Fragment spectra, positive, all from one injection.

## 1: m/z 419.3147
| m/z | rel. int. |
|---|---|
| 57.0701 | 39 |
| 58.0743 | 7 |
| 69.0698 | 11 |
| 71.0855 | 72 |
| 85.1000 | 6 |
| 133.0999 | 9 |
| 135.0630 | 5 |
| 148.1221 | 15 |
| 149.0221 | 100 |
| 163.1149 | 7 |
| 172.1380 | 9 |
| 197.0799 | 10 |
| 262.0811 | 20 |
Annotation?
Ion formula C26H43O4+; adduct and structure open. This scan alone may not settle the call. Elutes at 13.4 min.

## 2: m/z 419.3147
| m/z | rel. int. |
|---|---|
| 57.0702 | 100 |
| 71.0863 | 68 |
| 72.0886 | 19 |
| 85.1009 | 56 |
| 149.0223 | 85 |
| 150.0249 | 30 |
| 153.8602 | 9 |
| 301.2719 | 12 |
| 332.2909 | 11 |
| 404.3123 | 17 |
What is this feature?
Low-mass fragments fit 85.1009 C6H13+, 71.0863 C5H11+, 57.0702 C4H9+. Elutes at 13.4 min.

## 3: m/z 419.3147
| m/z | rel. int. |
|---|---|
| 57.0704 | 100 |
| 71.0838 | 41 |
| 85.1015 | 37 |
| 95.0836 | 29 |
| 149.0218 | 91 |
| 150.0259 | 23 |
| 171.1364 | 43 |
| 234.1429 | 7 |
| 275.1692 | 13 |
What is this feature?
Ion formula C26H43O4+; adduct and structure open. This scan alone may not settle the call. Much of the strong signal is not assigned to this ion. Elutes at 13.4 min.

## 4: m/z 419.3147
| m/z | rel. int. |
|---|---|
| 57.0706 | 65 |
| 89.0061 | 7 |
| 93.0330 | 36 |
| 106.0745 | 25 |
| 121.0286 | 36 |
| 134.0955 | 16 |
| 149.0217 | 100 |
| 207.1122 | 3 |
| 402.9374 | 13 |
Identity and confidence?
Ion formula C26H43O4+; adduct and structure open. This scan alone may not settle the call. Much of the strong signal is not assigned to this ion. Elutes at 13.4 min.

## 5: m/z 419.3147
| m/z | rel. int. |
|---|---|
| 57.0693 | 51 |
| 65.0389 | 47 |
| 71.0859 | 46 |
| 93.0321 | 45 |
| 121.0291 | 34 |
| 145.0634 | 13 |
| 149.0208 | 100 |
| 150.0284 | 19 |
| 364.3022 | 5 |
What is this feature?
Ion formula C26H43O4+; adduct and structure open. Likely class: Benzene and substituted derivatives. This scan alone may not settle the call. Confidence 0.97. Elutes at 13.5 min.
Peak assignments: 57.0693 = C4H9+; 65.0389 = C5H5+; 71.0859 = C5H11+; 121.0291 = C7H5O2+
Chance of each structure for C26H42O4 [M+H]+: Diisononyl phthalate, CC(C)CCCCCCOC(=O)c1ccccc1C(=O)OCCCCCCC(C)C, p=23%; Maxacalcitol, C=C1C(=CC=C2CCCC3(C)C2CCC3C(C)OCCC(C)(C)O)CC(O)CC1O, p=20%; bis(2,6-dimethylheptan-2-yl) benzene-1,2-dicarboxylate, CC(C)CCCC(C)(C)OC(=O)c1ccccc1C(=O)OC(C)(C)CCCC(C)C, p=6%; Octyl decyl phthalate, CCCCCCCCCCOC(=O)c1ccccc1C(=O)OCCCCCCCC, p=4%; Dinonyl phthalate, CCCCCCCCCOC(=O)c1ccccc1C(=O)OCCCCCCCCC, p=3%; not listed, p=44%

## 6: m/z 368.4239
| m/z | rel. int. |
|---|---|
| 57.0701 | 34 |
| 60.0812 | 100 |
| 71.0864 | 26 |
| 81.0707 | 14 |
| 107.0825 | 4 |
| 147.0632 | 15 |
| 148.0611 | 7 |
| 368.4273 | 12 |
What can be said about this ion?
[M]+ of C25H54N; a weak lead is docosyl(trimethyl)azanium, CCCCCCCCCCCCCCCCCCCCCC[N+](C)(C)C or something close to it. Confidence 0.52. Elutes at 13.5 min.
Peak assignments: 57.0701 = C4H9+; 60.0812 = C3H10N+; 71.0864 = C5H11+; 368.4273 = precursor
Chance of each structure for C25H54N [M]+: docosyl(trimethyl)azanium, CCCCCCCCCCCCCCCCCCCCCC[N+](C)(C)C, p=44%; not listed, p=56%

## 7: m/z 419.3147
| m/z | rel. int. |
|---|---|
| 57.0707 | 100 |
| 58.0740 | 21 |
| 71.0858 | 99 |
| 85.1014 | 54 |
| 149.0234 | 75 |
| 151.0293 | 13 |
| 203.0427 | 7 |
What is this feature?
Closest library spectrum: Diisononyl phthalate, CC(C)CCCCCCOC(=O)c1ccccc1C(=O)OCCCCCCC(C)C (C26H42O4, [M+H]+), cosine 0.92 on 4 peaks; too weak to name it. Tentative formulas, best first: C26H43O4+ (score 0.84, explains 72%). Top candidate: [M+H]+ of C26H42O4. If C26H43O4+: main product ions: 149.0234 C8H5O3+, 85.1014 C6H13+, 71.0858 C5H11+, 57.0707 C4H9+. Elutes at 13.5 min.

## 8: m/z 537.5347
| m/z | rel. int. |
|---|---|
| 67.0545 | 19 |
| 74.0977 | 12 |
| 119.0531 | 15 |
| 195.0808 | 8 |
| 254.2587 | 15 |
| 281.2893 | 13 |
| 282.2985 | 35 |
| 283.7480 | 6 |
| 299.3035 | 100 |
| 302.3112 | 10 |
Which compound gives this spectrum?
Tentative composition C34H69N2O2+. Elutes at 13.5 min.

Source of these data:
Instrument: 6545 Q-TOF LC/MS
Method: Agilent 6545 Q-TOF LC/MS
Run type: blank
Project: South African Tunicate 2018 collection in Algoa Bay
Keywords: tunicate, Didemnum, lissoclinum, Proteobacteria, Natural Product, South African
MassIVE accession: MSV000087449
